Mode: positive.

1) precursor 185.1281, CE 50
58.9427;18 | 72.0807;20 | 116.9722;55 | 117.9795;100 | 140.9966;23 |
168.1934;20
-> Composition C9H17N2O2+; not identified further. This scan alone may not settle the call. Much of the strong signal is not assigned to this ion. The spectrum may be mixed. tR 12.0 min.

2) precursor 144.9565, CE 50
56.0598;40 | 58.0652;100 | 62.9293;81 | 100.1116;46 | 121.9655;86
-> Likely inorganic or metal-containing ion. The spectrum may be mixed. tR 12.0 min.

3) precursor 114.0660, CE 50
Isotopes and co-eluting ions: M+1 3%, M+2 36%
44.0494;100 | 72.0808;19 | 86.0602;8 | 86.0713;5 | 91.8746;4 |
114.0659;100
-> Likely Creatinine, CN1CC(=O)NC1=N (C4H7N3O, [M+H]+). tR 12.0 min.
Assigned peaks: 114.0659: C4H8N3O+ precursor | 86.0713: C3H8N3+ (CO lost) | 44.0494: C2H6N+ (C2H2N2O lost)
Possible structures for C4H7N3O [M+H]+ (probability): Creatinine, CN1CC(=O)NC1=N (0.87) | other (0.13)

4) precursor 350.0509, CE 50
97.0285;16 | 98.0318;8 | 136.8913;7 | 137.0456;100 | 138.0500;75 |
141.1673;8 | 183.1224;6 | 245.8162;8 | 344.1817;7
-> Ranked ion formulas (unconfirmed): C16H16NO4S2+ (score 0.85, explains 58%). If right, neutral C16H15NO4S2, [M+H]+. The spectrum may be mixed. tR 12.0 min.

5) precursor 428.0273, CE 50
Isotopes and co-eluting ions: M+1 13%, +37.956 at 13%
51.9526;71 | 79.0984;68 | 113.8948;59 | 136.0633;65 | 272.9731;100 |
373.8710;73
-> Likely inorganic or metal-containing ion. tR 12.0 min.

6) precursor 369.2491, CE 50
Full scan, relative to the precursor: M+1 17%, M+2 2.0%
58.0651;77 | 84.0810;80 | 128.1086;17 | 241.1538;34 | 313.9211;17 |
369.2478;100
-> Ion formula probably C18H33N4O4+. This scan alone may not settle the call. tR 12.0 min.
Assigned peaks: 369.2478: C18H33N4O4+ precursor | 241.1538: C12H21N2O3+ (C6H12N2O lost) | 84.0810: C5H10N+ | 58.0651: C3H8N+

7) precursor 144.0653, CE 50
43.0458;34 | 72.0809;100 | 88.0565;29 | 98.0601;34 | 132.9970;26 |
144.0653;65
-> Ion C6H10NO3+, likely [M+H]+ of C6H9NO3; structure open. The spectrum may be mixed. tR 12.0 min.
Assigned peaks: 144.0653: C6H10NO3+ precursor | 98.0601: C5H8NO+ (CH2O2 lost) | 72.0809: C4H10N+ (C2O3 lost)
Possible structures for C6H9NO3 [M+H]+ (probability): Trimethadione, CN1C(=O)OC(C)(C)C1=O (0.38) | 2-ethyl-2-methyl-1,3-oxazolidine-4,5-dione, CCC1(C)NC(=O)C(=O)O1 (0.03) | other (0.59)

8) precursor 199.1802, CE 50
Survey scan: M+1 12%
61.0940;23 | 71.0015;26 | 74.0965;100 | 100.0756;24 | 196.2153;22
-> Ion C11H23N2O+, likely [M+H]+ of C11H22N2O; structure open. Likely class: Organic carbonic acids and derivatives. tR 12.0 min.
Assigned peaks: 100.0756: C5H10NO+ (C6H13N lost) | 74.0965: C4H12N+ (C7H11NO lost)
Possible structures for C11H22N2O [M+H]+ (probability): 3-cyclohexyl-1,1-diethylurea, CCN(CC)C(=O)NC1CCCCC1 (0.37) | other (0.63)

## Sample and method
Sample origin: Homo sapiens (uninfected)
Acquired on: Thermo Orbitrap Exploris 240
Treatment: vehicle (DMSO)
Time: 12 h
Material: red blood cells
Health: uninfected
Run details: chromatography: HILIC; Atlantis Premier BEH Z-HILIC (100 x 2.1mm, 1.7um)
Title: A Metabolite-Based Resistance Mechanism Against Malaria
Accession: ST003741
